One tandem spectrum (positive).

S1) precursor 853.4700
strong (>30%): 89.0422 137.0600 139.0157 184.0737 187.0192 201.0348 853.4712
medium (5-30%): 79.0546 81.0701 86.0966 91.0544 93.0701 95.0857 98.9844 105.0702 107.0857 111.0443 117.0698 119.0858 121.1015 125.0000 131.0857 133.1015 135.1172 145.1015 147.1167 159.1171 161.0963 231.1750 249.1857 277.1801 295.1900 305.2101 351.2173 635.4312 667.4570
Low-mass fragments fit 159.1171 C12H15+, 147.1167 C11H15+, 145.1015 C11H13+, 135.1172 C10H15+, 133.1015 C10H13+, 131.0857 C10H11+, 121.1015 C9H13+, 119.0858 C9H11+, 117.0698 C9H9+, 111.0443 C6H7O2+, 107.0857 C8H11+, 105.0702 C8H9+, 95.0857 C7H11+, 93.0701 C7H9+, 91.0544 C7H7+, 86.0966 C5H12N+, 81.0701 C6H9+, 79.0546 C6H7+. Observed at 10.6 min.

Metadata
Organism or sample type: Pseudo-nitzschia delicatissima
MS platform: Q-Exactive
Preparation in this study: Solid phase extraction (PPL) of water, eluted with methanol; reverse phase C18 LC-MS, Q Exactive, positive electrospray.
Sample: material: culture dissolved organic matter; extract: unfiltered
Title: Pseudonitzschia Metabolomes
